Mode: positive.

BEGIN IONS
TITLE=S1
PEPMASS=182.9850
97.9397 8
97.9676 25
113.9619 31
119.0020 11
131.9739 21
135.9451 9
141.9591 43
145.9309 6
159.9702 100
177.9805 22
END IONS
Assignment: Reads as inorganic or metal-containing ion. Confidence 0.80. Retention 0.8 min.

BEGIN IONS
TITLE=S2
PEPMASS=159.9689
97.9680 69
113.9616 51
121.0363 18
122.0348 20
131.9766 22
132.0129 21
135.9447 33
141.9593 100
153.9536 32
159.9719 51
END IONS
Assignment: Reads as inorganic or metal-containing ion. Confidence 0.80. Retention 0.8 min.

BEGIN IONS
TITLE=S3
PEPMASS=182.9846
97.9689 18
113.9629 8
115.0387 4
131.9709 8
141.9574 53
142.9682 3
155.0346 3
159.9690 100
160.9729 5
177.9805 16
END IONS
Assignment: Reads as inorganic or metal-containing ion. Confidence 0.80. Retention 0.8 min.

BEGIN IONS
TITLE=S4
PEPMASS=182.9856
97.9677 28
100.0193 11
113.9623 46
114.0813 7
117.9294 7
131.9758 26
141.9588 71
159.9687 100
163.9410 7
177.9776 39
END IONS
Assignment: Reads as inorganic or metal-containing ion. Confidence 0.80. Retention 0.8 min.

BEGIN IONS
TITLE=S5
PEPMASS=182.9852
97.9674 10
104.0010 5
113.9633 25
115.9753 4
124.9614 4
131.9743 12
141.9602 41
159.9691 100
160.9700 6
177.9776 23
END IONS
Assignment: Reads as inorganic or metal-containing ion. Confidence 0.80. Retention 0.9 min.

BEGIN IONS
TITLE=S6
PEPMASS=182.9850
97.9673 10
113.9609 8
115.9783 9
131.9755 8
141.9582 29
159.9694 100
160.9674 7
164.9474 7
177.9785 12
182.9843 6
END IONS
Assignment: Reads as inorganic or metal-containing ion. Confidence 0.80. Retention 0.9 min.

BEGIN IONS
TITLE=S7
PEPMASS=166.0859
84.9611 24
102.9685 5
103.0518 5
120.0132 9
120.0799 97 C8H10N+ phenylalanine immonium
121.0858 5
125.9830 5
148.9503 6
162.0056 5
166.0851 100 precursor
END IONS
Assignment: Best structure, with high confidence: Phenylalanine, NC(Cc1ccccc1)C(=O)O (C9H11NO2, [M+H]+). Class: Carboxylic acids and derivatives. A better scan would help confirm this. Confidence 0.92. Retention 1.0 min.
Ranked candidates for C9H11NO2 [M+H]+: Phenylalanine, NC(Cc1ccccc1)C(=O)O: 92% | not listed: 8%

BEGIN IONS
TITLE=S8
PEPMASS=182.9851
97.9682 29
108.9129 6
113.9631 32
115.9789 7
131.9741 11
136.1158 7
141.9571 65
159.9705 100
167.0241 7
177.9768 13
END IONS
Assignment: Reads as inorganic or metal-containing ion. Confidence 0.80. Retention 1.0 min.

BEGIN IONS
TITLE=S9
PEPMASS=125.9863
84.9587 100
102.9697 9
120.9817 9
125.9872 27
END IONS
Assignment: Probably not a sample metabolite as such: calcium adduct ion, CaC3H4NO2+. Confidence 0.65. Retention 1.0 min.

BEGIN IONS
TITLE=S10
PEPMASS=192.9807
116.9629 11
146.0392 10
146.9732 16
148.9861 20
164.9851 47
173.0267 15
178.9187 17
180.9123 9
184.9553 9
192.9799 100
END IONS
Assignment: Tentative composition C5H5O6S+. A better scan would help confirm this. Retention 1.0 min.

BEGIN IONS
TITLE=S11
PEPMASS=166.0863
84.9578 5
118.9431 5
120.0807 100 C8H10N+ loss of CH2O2
121.0812 11
131.0507 4
143.9660 3
143.9846 3
150.0853 4
162.0072 7
166.0867 47 precursor
END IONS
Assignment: Likely formula C9H11NO2 ([M+H]+, ion C9H12NO2+). A better scan would help confirm this. Confidence 0.85. Retention 1.1 min.
Ranked candidates: Phenylalanine, NC(Cc1ccccc1)C(=O)O as [M+H]+: 12% | Cinnamic acid, O=C(O)C=Cc1ccccc1 as [M+NH4]+: 4% | not listed: 84%

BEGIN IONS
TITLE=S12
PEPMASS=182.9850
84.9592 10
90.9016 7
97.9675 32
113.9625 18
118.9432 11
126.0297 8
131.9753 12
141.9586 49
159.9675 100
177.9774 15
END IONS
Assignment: Reads as inorganic or metal-containing ion. Confidence 0.80. Retention 1.1 min.

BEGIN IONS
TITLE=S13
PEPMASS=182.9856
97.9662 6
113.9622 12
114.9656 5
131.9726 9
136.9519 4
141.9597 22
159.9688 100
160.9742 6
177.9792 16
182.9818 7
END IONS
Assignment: Reads as inorganic or metal-containing ion. Confidence 0.80. Retention 1.1 min.

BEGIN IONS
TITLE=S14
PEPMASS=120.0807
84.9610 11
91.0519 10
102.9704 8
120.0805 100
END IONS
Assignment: Tentative composition C8H10N+. A better scan would help confirm this. Retention 1.1 min.

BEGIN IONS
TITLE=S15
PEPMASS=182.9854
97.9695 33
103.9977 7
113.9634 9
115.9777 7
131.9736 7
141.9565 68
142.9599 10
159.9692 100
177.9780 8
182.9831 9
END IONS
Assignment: Reads as inorganic or metal-containing ion. Confidence 0.80. Retention 1.1 min.

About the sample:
Sample origin: Mus musculus
Acquired on: Bruker impact HD (Q-TOF)
Time: embryonic day 15.5
Data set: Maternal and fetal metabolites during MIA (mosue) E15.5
